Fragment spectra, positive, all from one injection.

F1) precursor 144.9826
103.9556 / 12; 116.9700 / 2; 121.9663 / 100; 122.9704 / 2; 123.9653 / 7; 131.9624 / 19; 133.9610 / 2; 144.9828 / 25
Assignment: Reads as inorganic or metal-containing ion. This scan alone may not settle the call. (p = 0.78). RT = 878 s

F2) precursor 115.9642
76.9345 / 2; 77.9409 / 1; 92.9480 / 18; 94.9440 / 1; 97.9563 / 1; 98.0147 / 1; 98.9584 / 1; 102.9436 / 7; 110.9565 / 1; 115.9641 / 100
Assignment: Reads as inorganic or metal-containing ion. (p = 0.80). RT = 881 s

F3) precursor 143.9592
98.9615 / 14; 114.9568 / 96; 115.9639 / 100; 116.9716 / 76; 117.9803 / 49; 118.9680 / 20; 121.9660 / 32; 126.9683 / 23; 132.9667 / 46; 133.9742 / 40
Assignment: Reads as inorganic or metal-containing ion. (p = 0.80). RT = 881 s

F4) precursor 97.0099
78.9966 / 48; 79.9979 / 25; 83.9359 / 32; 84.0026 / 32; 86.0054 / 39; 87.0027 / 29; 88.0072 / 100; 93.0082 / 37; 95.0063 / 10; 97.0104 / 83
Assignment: The ion is C2H3F2O2+. This scan alone may not settle the call. RT = 883 s

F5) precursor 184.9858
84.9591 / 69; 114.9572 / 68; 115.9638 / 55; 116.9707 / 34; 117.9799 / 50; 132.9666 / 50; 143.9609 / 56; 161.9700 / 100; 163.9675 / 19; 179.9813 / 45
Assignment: Reads as inorganic or metal-containing ion. (p = 0.80). RT = 885 s

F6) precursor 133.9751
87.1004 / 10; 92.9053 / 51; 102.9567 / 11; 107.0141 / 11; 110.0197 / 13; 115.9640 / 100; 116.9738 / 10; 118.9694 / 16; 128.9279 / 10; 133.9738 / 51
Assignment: Reads as inorganic or metal-containing ion. (p = 0.65). RT = 885 s

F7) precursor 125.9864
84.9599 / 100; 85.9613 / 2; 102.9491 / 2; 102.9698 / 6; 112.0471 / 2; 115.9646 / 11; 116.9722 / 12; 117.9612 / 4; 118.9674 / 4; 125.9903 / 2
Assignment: Reads as inorganic or metal-containing ion. (p = 0.80). RT = 885 s

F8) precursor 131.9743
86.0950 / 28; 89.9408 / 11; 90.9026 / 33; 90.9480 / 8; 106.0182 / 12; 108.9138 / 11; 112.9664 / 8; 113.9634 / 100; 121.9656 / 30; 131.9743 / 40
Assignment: Reads as inorganic or metal-containing ion. (p = 0.80). RT = 888 s

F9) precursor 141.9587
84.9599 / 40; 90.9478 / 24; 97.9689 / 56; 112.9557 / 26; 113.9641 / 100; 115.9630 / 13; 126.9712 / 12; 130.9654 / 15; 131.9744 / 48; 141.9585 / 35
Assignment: Reads as inorganic or metal-containing ion. (p = 0.80). RT = 888 s

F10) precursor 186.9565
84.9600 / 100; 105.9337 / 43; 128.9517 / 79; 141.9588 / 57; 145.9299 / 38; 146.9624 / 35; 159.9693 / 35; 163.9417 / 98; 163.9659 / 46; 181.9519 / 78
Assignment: Reads as inorganic or metal-containing ion. (p = 0.80). RT = 892 s

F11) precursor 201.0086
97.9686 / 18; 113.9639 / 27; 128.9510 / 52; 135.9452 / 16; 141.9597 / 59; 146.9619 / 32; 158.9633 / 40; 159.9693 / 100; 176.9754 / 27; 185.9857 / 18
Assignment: Reads as inorganic or metal-containing ion. (p = 0.80). RT = 893 s

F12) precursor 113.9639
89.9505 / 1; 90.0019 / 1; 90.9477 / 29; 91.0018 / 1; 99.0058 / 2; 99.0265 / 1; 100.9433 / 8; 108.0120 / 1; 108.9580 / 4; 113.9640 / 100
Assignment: Reads as inorganic or metal-containing ion. (p = 0.80). RT = 894 s

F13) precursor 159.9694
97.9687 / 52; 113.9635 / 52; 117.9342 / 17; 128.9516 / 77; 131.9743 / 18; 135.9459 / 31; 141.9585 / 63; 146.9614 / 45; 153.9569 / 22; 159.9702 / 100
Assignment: Reads as inorganic or metal-containing ion. (p = 0.80). RT = 896 s

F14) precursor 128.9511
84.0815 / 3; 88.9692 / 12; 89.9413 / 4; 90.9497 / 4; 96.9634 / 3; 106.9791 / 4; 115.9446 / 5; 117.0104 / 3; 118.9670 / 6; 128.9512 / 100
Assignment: Reads as inorganic or metal-containing ion. (p = 0.65). RT = 896 s

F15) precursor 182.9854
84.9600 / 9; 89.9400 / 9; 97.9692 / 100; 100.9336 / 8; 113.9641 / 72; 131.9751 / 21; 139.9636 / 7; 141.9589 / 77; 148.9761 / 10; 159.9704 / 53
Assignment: Reads as inorganic or metal-containing ion. (p = 0.80). RT = 897 s

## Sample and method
Mass spectrometer: maXis 4G
Run type: blank
Data set: Nobel twin study blood plasma
